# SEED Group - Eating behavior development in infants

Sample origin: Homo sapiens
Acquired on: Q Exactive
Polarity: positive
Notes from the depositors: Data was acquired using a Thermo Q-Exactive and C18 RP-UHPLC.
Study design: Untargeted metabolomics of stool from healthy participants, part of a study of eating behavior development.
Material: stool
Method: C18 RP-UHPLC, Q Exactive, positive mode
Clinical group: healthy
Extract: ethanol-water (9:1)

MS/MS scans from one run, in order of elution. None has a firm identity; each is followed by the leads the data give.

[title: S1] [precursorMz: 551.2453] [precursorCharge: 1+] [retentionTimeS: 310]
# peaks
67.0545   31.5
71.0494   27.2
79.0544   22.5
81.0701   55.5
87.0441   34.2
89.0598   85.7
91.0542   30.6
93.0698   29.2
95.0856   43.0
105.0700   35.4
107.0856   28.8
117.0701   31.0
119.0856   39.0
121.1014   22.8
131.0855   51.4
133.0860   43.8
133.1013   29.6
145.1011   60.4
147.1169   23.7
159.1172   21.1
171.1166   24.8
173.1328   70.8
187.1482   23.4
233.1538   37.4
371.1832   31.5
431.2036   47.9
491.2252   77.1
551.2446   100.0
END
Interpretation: Best ion formula, uncertain: C26H40NaO11+.
Peak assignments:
67.0545 = C5H7+
71.0494 = C4H7O+
79.0544 = C6H7+
81.0701 = C6H9+
87.0441 = C4H7O2+
89.0598 = C4H9O2+
91.0542 = C7H7+
93.0698 = C7H9+
95.0856 = C7H11+
105.0700 = C8H9+
107.0856 = C8H11+
117.0701 = C9H9+
119.0856 = C9H11+
121.1014 = C9H13+
131.0855 = C10H11+
145.1011 = C11H13+
147.1169 = C11H15+
159.1172 = C12H15+
171.1166 = C13H15+
173.1328 = C13H17+
187.1482 = C14H19+
233.1538 = C15H21O2+
371.1832 = C20H28NaO5+ loss of C6H12O6
431.2036 = C22H32NaO7+ loss of C4H8O4
491.2252 = C24H36NaO9+ loss of C2H4O2
551.2446 = precursor

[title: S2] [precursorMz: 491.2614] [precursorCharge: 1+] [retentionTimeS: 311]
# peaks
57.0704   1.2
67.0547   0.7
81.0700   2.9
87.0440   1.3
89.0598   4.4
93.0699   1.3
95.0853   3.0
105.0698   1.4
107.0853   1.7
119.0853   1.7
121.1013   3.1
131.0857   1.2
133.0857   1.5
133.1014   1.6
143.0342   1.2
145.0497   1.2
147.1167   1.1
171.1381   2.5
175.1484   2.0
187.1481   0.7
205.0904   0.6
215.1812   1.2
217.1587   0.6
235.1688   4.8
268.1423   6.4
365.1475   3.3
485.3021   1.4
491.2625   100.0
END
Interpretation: By mass alone: 171.1381 C10H19O2+, 147.1167 C11H15+, 145.0497 C6H9O4+, 143.0342 C6H7O4+, 131.0857 C10H11+, 121.1013 C9H13+, 119.0853 C9H11+, 107.0853 C8H11+, 105.0698 C8H9+, 95.0853 C7H11+, 93.0699 C7H9+, 89.0598 C4H9O2+, 87.0440 C4H7O2+, 81.0700 C6H9+, 67.0547 C5H7+, 57.0704 C4H9+. Candidate ion formulas, none certain: C25H40NaO8+, score 0.19. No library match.

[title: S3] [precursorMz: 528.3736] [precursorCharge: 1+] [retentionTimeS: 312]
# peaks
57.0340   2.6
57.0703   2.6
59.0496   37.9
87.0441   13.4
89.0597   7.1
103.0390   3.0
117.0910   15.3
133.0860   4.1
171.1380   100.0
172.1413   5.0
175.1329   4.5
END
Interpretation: [M+NH4]+ of C25H50O10; best candidate, uncertain: CCCCCCCC(=O)OCCOCCOCCOCCOCCOCCOCCOCCOC.
Chance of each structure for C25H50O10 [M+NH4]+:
CCCCCCCC(=O)OCCOCCOCCOCCOCCOCCOCCOCCOC (53%)
something else (47%)
Peak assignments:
59.0496 = C3H7O+
87.0441 = C4H7O2+
89.0597 = C4H9O2+
117.0910 = C6H13O2+
171.1380 = C10H19O2+
175.1329 = C9H19O3+

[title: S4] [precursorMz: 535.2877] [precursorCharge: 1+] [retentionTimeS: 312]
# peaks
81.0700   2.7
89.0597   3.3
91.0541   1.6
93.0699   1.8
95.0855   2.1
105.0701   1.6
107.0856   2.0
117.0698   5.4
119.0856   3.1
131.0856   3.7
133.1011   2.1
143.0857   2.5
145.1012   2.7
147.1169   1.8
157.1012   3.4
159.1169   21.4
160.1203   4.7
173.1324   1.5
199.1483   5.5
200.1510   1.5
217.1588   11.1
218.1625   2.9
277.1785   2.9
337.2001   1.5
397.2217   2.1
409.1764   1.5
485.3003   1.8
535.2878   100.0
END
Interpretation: By mass alone: 173.1324 C13H17+, 159.1169 C12H15+, 157.1012 C12H13+, 147.1169 C11H15+, 145.1012 C11H13+, 143.0857 C11H11+, 131.0856 C10H11+, 119.0856 C9H11+, 117.0698 C9H9+, 107.0856 C8H11+, 105.0701 C8H9+, 95.0855 C7H11+, 93.0699 C7H9+, 91.0541 C7H7+, 89.0597 C4H9O2+, 81.0700 C6H9+. No formula scored well. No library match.

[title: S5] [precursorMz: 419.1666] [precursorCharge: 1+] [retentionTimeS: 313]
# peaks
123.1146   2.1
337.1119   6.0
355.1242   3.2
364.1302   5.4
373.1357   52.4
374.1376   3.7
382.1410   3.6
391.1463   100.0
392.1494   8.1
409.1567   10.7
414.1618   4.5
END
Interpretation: No formula scored well. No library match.

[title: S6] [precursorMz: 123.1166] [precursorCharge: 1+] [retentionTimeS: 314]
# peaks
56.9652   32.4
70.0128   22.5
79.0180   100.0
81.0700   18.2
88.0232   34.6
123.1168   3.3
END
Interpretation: Best ion formula, uncertain: C9H15+. Much of the strong signal is not assigned to this ion.

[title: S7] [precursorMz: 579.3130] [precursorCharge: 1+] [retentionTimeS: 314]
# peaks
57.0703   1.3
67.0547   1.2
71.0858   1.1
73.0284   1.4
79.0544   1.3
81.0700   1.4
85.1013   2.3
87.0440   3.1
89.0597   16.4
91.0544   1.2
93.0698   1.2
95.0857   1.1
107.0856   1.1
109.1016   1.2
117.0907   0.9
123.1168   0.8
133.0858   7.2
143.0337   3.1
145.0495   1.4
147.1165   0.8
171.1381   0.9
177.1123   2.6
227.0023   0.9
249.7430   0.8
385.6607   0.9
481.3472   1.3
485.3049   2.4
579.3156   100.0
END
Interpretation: Best ion formula, uncertain: C26H52KO11+. Another ion of the same compound would help confirm this.
Peak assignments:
57.0703 = C4H9+
67.0547 = C5H7+
71.0858 = C5H11+
73.0284 = C3H5O2+
79.0544 = C6H7+
81.0700 = C6H9+
85.1013 = C6H13+
87.0440 = C4H7O2+
89.0597 = C4H9O2+
91.0544 = C7H7+
93.0698 = C7H9+
95.0857 = C7H11+
107.0856 = C8H11+
109.1016 = C8H13+
117.0907 = C6H13O2+
123.1168 = C9H15+
143.0337 = C6H7O4+
145.0495 = C6H9O4+
147.1165 = C11H15+
171.1381 = C10H19O2+
177.1123 = C8H17O4+
579.3156 = precursor

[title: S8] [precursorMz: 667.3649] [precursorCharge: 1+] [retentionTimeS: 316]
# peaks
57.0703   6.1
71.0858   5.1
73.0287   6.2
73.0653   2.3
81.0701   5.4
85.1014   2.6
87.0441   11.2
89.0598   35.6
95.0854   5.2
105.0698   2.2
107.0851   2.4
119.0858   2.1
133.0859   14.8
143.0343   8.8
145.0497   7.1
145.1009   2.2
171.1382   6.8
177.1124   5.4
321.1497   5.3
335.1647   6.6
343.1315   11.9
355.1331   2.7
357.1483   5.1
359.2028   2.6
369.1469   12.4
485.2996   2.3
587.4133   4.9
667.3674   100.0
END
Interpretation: By mass alone: 171.1382 C10H19O2+, 145.1009 C11H13+, 145.0497 C6H9O4+, 119.0858 C9H11+, 107.0851 C8H11+, 105.0698 C8H9+, 95.0854 C7H11+, 89.0598 C4H9O2+, 87.0441 C4H7O2+, 85.1014 C6H13+, 81.0701 C6H9+, 73.0653 C4H9O+, 73.0287 C3H5O2+, 71.0858 C5H11+, 57.0703 C4H9+. No formula scored well. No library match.

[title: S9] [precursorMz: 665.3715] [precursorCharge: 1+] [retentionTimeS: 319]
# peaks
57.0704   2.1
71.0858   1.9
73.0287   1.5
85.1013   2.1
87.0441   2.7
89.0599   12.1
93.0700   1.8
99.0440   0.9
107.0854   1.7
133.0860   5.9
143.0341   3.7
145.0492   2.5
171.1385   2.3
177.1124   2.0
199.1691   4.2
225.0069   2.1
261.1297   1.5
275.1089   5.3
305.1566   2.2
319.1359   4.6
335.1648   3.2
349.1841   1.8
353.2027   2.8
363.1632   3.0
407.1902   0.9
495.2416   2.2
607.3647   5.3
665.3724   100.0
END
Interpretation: C30H58NaO14+; most likely C30H58O14 as [M+Na]+. No structure assigned. This scan alone may not settle the call.
Chance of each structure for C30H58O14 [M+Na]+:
CCCCCCCC(=O)OCCOCCOCCOCCOCCOCCOCCOCCOCCOCCOCC(=O)O (26%)
CCCCC(CC)C(=O)OCCOCCOCCOCCOCCOCCOCCOCCOCCOCCOCC(=O)O (8%)
something else (66%)
Peak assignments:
57.0704 = C4H9+
71.0858 = C5H11+
73.0287 = C3H5O2+
85.1013 = C6H13+
87.0441 = C4H7O2+
89.0599 = C4H9O2+
93.0700 = C7H9+
99.0440 = C5H7O2+
107.0854 = C8H11+
143.0341 = C6H7O4+
145.0492 = C6H9O4+
171.1385 = C10H19O2+
177.1124 = C8H17O4+
199.1691 = C12H23O2+
305.1566 = C12H26NaO7+
319.1359 = C12H24NaO8+
335.1648 = C22H23O3+
349.1841 = C14H30NaO8+
363.1632 = C14H28NaO9+
607.3647 = C28H56NaO12+ loss of C2H2O2
665.3724 = precursor

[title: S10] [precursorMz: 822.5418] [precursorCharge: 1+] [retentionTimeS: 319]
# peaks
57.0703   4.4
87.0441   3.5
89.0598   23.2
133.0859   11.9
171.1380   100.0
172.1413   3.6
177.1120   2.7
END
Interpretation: [M+NH4]+ of C38H76O17, probably CCCCCCCC(=O)OCCOCCOCCOCCOCCOCCOCCOCCOCCOCCOCCOCCOCCOCCOCCO.
Chance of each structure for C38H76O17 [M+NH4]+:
CCCCCCCC(=O)OCCOCCOCCOCCOCCOCCOCCOCCOCCOCCOCCOCCOCCOCCOCCO (73%)
CCCCC(CC)C(=O)OCCOCCOCCOCCOCCOCCOCCOCCOCCOCCOCCOCCOCCOCCOCCO (4%)
something else (23%)
Peak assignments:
57.0703 = C4H9+
89.0598 = C4H9O2+
171.1380 = C10H19O2+

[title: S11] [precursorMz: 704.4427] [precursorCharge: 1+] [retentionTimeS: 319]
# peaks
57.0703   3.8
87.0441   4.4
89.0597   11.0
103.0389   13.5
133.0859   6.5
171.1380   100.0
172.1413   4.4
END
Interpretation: [M+NH4]+ of C32H62O15; best candidate, uncertain: CCCCCCCC(=O)OCCOCCOCCOCCOCCOCCOCCOCCOCCOCCOCCOCC(=O)O. Likely class: Carboxylic acids and derivatives.
Chance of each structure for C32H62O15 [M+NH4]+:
CCCCCCCC(=O)OCCOCCOCCOCCOCCOCCOCCOCCOCCOCCOCCOCC(=O)O (54%)
CCCCCCCC(=O)OCCOC(=O)COCCOCCOCCOCCOCCOCCOCCOCCOCCOCCO (in silico) (3%)
something else (43%)
Peak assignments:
87.0441 = C4H7O2+
89.0597 = C4H9O2+
103.0389 = C4H7O3+
171.1380 = C10H19O2+

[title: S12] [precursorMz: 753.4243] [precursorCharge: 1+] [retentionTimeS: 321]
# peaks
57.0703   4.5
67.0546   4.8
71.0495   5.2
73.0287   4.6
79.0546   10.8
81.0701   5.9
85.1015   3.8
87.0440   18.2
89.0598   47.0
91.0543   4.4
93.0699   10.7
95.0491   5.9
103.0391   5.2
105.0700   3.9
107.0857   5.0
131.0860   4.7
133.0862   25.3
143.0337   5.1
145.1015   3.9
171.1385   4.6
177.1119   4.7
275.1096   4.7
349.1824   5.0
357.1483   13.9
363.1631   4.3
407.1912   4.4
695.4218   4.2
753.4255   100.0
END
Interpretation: C34H66NaO16+; most likely C34H66O16 as [M+Na]+. No structure assigned.
Chance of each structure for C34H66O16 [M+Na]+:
CCCCCCCC(=O)OCCOCCOCCOCCOCCOCCOCCOCCOCCOCCOCCOCCOCC(=O)O (41%)
CCCCC(CC)C(=O)OCCOCCOCCOCCOCCOCCOCCOCCOCCOCCOCCOCCOCC(=O)O (9%)
something else (50%)
Peak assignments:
57.0703 = C4H9+
67.0546 = C5H7+
71.0495 = C4H7O+
73.0287 = C3H5O2+
79.0546 = C6H7+
81.0701 = C6H9+
85.1015 = C6H13+
87.0440 = C4H7O2+
89.0598 = C4H9O2+
91.0543 = C7H7+
93.0699 = C7H9+
95.0491 = C6H7O+
103.0391 = C4H7O3+
105.0700 = C8H9+
107.0857 = C8H11+
131.0860 = C10H11+
143.0337 = C6H7O4+
145.1015 = C11H13+
171.1385 = C10H19O2+
177.1119 = C8H17O4+
275.1096 = C10H20NaO7+
349.1824 = C14H30NaO8+
357.1483 = C24H21O3+
363.1631 = C14H28NaO9+
407.1912 = C18H31O10+
695.4218 = C34H63O14+ loss of H3NaO2
753.4255 = precursor

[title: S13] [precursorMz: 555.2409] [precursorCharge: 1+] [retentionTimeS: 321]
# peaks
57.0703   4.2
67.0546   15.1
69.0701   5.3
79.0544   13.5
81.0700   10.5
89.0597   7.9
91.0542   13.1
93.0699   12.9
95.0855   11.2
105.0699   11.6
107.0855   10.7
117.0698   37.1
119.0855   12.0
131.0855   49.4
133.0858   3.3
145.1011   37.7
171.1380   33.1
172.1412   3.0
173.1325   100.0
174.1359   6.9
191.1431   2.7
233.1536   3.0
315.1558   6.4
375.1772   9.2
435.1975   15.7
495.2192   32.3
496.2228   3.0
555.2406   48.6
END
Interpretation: C25H40NaO12+; most likely C25H40O12 as [M+Na]+. No structure assigned. Another ion of the same compound would help confirm this.
Peak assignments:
57.0703 = C4H9+
67.0546 = C5H7+
69.0701 = C5H9+
79.0544 = C6H7+
81.0700 = C6H9+
89.0597 = C4H9O2+
91.0542 = C7H7+
93.0699 = C7H9+
95.0855 = C7H11+
105.0699 = C8H9+
107.0855 = C8H11+
117.0698 = C9H9+
119.0855 = C9H11+
131.0855 = C10H11+
145.1011 = C11H13+
171.1380 = C10H19O2+
173.1325 = C13H17+
315.1558 = C17H24NaO4+
375.1772 = C19H28NaO6+ loss of C6H12O6
435.1975 = C21H32NaO8+ loss of C4H8O4
495.2192 = C23H36NaO10+ loss of C2H4O2
555.2406 = precursor

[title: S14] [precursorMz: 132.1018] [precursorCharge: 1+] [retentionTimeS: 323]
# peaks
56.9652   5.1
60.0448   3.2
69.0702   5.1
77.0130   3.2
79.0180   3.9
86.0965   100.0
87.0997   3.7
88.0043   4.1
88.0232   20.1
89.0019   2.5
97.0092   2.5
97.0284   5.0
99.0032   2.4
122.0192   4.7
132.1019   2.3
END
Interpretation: [M+H]+ of C6H13NO2; a weak lead is Leucine, CC(C)CC(N)C(=O)O or something close to it.
Chance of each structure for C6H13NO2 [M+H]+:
Leucine, CC(C)CC(N)C(=O)O (50%)
Isoleucine, CCC(C)C(N)C(=O)O (8%)
Norleucine, CCCCC(N)C(=O)O (3%)
something else (39%)
Peak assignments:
69.0702 = C5H9+ loss of CH5NO2
86.0965 = C5H12N+ loss of CH2O2
132.1019 = precursor

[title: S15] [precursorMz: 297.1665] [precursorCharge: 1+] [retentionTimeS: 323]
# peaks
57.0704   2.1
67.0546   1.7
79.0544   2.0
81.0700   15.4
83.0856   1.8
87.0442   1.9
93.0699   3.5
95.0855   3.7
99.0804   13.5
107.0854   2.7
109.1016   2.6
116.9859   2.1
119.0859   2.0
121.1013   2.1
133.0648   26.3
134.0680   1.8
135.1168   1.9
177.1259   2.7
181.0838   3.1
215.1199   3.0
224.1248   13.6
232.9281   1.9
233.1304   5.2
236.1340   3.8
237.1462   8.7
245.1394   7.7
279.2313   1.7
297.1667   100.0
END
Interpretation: Best ion formula, uncertain: C14H26NaO5+. Another ion of the same compound would help confirm this.
Peak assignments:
57.0704 = C4H9+
67.0546 = C5H7+
79.0544 = C6H7+
81.0700 = C6H9+
83.0856 = C6H11+
87.0442 = C4H7O2+
93.0699 = C7H9+
95.0855 = C7H11+
99.0804 = C6H11O+ loss of C8H15NaO4
107.0854 = C8H11+ loss of C6H15NaO5
109.1016 = C8H13+ loss of C6H13NaO5
119.0859 = C9H11+ loss of C5H15NaO5
121.1013 = C9H13+ loss of C5H13NaO5
133.0648 = C9H9O+ loss of C5H17NaO4
135.1168 = C10H15+ loss of C4H11NaO5
177.1259 = C10H18NaO+ loss of C4H8O4
181.0838 = C8H14NaO3+ loss of C6H12O2
237.1462 = C12H22NaO3+ loss of C2H4O2
297.1667 = precursor

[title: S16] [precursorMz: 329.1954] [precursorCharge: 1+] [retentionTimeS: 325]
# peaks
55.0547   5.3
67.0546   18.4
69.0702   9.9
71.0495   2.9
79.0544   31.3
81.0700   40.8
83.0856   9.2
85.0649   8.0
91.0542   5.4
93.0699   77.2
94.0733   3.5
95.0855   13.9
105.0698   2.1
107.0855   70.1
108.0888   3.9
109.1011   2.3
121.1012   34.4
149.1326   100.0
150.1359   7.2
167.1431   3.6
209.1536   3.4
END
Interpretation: C17H29O6+; most likely C17H28O6 as [M+H]+. No structure assigned. Likely class: Carboxylic acids and derivatives.
Peak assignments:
55.0547 = C4H7+
67.0546 = C5H7+
69.0702 = C5H9+
79.0544 = C6H7+
81.0700 = C6H9+
83.0856 = C6H11+
85.0649 = C5H9O+
91.0542 = C7H7+
93.0699 = C7H9+
95.0855 = C7H11+
107.0855 = C8H11+
121.1012 = C9H13+
149.1326 = C11H17+ loss of C6H12O6

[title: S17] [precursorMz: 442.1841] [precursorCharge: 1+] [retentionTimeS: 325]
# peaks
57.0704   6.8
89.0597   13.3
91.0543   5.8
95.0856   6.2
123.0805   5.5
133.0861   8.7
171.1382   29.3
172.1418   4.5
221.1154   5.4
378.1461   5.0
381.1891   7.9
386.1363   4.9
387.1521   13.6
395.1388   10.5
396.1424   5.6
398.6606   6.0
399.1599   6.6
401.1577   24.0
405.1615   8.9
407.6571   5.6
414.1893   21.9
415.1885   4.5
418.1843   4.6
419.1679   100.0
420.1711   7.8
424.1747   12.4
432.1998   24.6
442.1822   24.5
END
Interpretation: Precursor loses H2O to 424.1747, CO to 414.1893. By mass alone: 171.1382 C10H19O2+, 123.0805 C8H11O+, 95.0856 C7H11+, 91.0543 C7H7+, 89.0597 C4H9O2+, 57.0704 C4H9+. No formula scored well. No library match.

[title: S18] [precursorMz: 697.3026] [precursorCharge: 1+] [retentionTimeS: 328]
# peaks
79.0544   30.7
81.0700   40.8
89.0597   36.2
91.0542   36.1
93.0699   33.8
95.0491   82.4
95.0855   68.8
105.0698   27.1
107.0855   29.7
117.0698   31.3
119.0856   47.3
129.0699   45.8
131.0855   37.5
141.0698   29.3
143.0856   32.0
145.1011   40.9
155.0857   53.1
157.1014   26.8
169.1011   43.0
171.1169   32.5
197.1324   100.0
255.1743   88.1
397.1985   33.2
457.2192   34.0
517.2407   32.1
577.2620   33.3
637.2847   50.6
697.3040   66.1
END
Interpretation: Precursor loses C6H12O6 to 517.2407. By mass alone: 171.1169 C13H15+, 169.1011 C13H13+, 157.1014 C12H13+, 155.0857 C12H11+, 145.1011 C11H13+, 143.0856 C11H11+, 141.0698 C11H9+, 131.0855 C10H11+, 129.0699 C10H9+, 119.0856 C9H11+, 117.0698 C9H9+, 107.0855 C8H11+, 105.0698 C8H9+, 95.0855 C7H11+, 95.0491 C6H7O+, 93.0699 C7H9+, 91.0542 C7H7+, 89.0597 C4H9O2+, 81.0700 C6H9+, 79.0544 C6H7+. Candidate ion formulas, none certain: C27H54O18P+, score 0.12. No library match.

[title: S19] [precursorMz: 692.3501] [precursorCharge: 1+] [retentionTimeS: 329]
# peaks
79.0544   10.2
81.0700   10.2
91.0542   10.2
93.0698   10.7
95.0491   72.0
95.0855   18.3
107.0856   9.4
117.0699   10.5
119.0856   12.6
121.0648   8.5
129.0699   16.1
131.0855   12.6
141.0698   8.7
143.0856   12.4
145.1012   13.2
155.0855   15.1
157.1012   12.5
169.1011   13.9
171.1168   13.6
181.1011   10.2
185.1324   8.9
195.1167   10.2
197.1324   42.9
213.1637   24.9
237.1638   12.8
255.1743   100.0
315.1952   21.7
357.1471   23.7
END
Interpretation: By mass alone: 171.1168 C13H15+, 169.1011 C13H13+, 157.1012 C12H13+, 155.0855 C12H11+, 145.1012 C11H13+, 143.0856 C11H11+, 141.0698 C11H9+, 131.0855 C10H11+, 129.0699 C10H9+, 121.0648 C8H9O+, 119.0856 C9H11+, 117.0699 C9H9+, 107.0856 C8H11+, 95.0855 C7H11+, 95.0491 C6H7O+, 93.0698 C7H9+, 91.0542 C7H7+, 81.0700 C6H9+, 79.0544 C6H7+. Candidate ion formulas, none certain: C32H54NO15+, score 0.24. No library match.
